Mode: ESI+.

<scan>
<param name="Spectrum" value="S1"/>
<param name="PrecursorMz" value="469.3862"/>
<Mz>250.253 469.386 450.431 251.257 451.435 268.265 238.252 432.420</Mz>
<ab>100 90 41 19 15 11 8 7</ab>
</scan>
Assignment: Tentative composition C26H54NaO5+. Another ion of the same compound would help confirm this. Some main peaks are unassigned, so the spectrum may be mixed. Observed at 514 s.

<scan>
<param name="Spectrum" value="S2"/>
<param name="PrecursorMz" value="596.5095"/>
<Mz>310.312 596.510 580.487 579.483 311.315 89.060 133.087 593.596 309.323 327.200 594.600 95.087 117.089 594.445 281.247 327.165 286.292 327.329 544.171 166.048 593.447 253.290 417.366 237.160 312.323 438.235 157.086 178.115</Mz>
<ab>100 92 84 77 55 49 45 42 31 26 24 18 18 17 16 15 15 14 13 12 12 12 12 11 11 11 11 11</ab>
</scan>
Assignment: Tentative composition C32H70NO8+. Observed at 511 s.

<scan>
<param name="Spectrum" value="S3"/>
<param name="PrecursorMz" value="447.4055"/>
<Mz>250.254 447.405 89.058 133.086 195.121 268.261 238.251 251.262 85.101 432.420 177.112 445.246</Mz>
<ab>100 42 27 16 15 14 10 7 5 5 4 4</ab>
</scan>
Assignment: Tentative composition C26H55O5+. This scan alone may not settle the call. Some main peaks are unassigned, so the spectrum may be mixed. Observed at 515 s.

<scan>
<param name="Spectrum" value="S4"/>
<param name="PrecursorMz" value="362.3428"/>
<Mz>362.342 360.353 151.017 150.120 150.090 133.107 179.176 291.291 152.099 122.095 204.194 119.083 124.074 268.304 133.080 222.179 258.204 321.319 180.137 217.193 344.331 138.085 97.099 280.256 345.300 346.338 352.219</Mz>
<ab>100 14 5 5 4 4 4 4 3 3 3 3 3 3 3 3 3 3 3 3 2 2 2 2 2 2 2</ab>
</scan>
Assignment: Tentative composition C24H44NO+. This scan alone may not settle the call. Observed at 498 s.

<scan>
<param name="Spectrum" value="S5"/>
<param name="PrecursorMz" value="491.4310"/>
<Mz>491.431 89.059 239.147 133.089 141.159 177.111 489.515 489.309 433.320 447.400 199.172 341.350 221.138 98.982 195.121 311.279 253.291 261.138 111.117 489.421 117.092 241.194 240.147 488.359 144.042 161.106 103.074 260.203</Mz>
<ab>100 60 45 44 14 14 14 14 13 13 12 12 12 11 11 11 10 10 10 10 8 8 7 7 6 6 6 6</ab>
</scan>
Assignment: C28H59O6+; most likely C28H58O6 as [M+H]+. No structure assigned. Observed at 513 s.

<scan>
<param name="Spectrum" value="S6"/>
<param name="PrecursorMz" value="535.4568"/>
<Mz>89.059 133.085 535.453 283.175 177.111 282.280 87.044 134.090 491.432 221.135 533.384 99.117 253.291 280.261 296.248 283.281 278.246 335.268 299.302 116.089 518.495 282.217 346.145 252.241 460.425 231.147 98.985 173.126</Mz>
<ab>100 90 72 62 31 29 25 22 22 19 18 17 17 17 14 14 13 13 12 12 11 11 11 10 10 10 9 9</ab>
<ann>"" "" "C30H63O7+ precursor" "C12H27O7+" "" "" "C4H7O2+" "" "" "" "" "C7H15+" "" "" "" "" "" "" "" "" "" "" "" "" "" "" "" ""</ann>
</scan>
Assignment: C30H63O7+; most likely C30H62O7 as [M+H]+. No structure assigned. Confidence 0.76. Observed at 512 s.
Possible structures for C30H62O7 [M+H]+ (probability): CCCCCCCCCCCCCCCCCCOCCOCCOCCOCCOCCOCCO (0.41); CCCCCCCCCCOCCOCCOCCOCCOCCOCCOCCCCCCCC (0.05); CCCCCCCCCCCCCCCCCCC(O)COCCOCCOCCOCCOCCO (0.03); none of these (0.51)

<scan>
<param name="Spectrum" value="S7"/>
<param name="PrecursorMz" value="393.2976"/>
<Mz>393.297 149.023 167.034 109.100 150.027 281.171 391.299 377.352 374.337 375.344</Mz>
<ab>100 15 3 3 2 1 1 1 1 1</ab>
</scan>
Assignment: Tentative composition C22H42NaO4+. Observed at 504 s.

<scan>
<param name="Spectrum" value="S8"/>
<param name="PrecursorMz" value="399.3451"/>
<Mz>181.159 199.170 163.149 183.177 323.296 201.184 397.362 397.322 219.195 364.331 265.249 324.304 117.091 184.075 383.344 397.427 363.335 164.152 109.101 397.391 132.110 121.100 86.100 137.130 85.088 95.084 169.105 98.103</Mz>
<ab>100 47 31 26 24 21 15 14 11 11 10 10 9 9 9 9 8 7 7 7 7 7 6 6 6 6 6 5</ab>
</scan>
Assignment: By mass alone: 117.091 C6H13O2+, 109.101 C8H13+. Observed at 500 s.

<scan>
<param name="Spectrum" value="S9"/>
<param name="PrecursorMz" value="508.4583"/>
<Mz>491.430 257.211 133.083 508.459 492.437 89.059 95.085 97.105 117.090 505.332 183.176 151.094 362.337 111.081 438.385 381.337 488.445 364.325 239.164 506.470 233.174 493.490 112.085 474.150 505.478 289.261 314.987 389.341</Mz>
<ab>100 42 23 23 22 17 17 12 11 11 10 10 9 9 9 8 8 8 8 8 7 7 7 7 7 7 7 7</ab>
<ann>"C28H59O6+ (loss of NH3)" "C15H29O3+" "" "C28H62NO6+ precursor" "" "" "C7H11+" "" "C6H13O2+" "" "" "" "" "C7H11O+" "" "" "" "" "C14H23O3+" "" "C12H25O4+" "" "" "" "" "" "" ""</ann>
</scan>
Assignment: C28H62NO6+; most likely C28H58O6 as [M+NH4]+. No structure assigned. This scan alone may not settle the call. Confidence 0.87. Observed at 513 s.
Possible structures for C28H58O6 [M+NH4]+ (probability): 2-[2-[2-[2-(2-octadecoxyethoxy)ethoxy]ethoxy]ethoxy]ethanol, CCCCCCCCCCCCCCCCCCOCCOCCOCCOCCOCCO (0.36); none of these (0.64)

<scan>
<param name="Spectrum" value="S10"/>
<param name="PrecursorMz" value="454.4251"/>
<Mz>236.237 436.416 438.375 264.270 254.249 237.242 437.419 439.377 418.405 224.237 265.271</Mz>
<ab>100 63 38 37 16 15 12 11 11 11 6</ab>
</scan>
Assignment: C28H56NO3+; most likely C28H55NO3 as [M+H]+. No structure assigned. Observed at 499 s.

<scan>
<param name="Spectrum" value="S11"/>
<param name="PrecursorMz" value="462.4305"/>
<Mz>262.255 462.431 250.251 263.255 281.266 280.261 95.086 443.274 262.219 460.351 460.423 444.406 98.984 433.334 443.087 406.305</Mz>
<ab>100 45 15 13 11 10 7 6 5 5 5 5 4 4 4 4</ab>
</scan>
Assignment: Tentative composition C30H56NO2+. Another ion of the same compound would help confirm this. Observed at 505 s.

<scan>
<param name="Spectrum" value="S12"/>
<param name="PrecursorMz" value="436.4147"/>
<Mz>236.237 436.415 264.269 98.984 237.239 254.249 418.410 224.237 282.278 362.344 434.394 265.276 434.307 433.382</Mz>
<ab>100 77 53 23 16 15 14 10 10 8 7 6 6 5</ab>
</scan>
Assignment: Tentative composition C28H54NO2+. This scan alone may not settle the call. Observed at 500 s.

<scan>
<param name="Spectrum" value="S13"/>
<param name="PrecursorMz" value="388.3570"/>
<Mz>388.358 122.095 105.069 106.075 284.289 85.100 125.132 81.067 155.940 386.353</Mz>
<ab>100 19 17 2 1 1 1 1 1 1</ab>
<ann>"C26H46NO+ precursor" "C8H12N+" "C8H9+" "" "" "C6H13+" "C9H17+" "" "" ""</ann>
</scan>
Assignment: C26H46NO+; most likely C26H45NO as [M+H]+. No structure assigned. This scan alone may not settle the call. Confidence 0.88. Observed at 515 s.
Possible structures for C26H45NO [M+H]+ (probability): N-(2-phenylethyl)octadecanamide, CCCCCCCCCCCCCCCCCC(=O)NCCc1ccccc1 (in silico) (0.10); none of these (0.90)

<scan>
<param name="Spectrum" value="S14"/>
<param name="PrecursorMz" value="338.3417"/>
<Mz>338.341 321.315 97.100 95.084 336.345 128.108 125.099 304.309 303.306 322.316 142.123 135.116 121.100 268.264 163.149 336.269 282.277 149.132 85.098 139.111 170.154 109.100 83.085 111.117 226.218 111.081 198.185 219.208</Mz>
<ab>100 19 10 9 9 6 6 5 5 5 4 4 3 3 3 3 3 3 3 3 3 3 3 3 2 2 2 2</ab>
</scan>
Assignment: Probably FA 22:1 amide, C22H43NO, as [M+H]+. Observed at 504 s.

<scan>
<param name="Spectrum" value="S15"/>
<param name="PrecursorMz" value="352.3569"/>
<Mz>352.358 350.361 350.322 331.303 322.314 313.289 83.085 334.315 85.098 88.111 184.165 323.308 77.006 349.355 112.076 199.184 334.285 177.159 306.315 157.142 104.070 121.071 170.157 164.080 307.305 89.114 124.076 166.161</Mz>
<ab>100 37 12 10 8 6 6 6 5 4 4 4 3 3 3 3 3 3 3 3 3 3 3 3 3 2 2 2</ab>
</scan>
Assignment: Tentative composition C23H46NO+. This scan alone may not settle the call. Observed at 497 s.

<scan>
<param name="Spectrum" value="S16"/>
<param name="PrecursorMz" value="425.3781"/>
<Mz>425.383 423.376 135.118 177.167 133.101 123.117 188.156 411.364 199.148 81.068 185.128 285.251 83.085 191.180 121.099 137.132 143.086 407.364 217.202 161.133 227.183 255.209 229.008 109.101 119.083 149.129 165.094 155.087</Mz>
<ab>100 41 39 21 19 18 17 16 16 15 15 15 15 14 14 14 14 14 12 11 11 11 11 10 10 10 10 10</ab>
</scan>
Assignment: By mass alone: 161.133 C12H17+, 137.132 C10H17+, 133.101 C10H13+, 123.117 C9H15+, 109.101 C8H13+, 83.085 C6H11+. Observed at 502 s.

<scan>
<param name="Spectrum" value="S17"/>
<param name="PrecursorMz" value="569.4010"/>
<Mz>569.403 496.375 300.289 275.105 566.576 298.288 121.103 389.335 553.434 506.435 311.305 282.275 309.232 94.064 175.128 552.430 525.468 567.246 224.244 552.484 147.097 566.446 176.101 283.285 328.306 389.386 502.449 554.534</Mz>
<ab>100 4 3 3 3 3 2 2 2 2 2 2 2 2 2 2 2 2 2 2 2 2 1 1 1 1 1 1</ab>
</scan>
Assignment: Tentative composition C30H58NaO8+. This scan alone may not settle the call. Observed at 513 s.

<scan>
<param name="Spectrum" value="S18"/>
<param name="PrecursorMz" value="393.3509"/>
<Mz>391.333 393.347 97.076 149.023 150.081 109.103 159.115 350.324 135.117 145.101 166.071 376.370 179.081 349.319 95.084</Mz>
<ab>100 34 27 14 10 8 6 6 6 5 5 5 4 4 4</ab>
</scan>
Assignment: By mass alone: 135.117 C10H15+, 97.076 C5H9N2+. Observed at 507 s.

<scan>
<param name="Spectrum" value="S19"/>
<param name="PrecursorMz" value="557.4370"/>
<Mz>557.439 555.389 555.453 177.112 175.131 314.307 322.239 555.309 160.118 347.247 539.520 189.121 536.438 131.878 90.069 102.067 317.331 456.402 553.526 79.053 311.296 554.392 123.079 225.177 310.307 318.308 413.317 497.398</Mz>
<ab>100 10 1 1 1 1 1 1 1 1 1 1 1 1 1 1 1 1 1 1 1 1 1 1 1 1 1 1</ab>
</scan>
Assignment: Tentative composition C30H62NaO7+. Another ion of the same compound would help confirm this. Observed at 513 s.

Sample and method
Organism: Homo sapiens
Acquired on: maXis
Study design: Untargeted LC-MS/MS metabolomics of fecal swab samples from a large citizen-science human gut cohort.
This injection: clinical group: unhealthy (not otherwise specified); material: feces; extract: 90% ethanol, resuspended in 50% methanol
Dataset: AmericanGut3K dataset
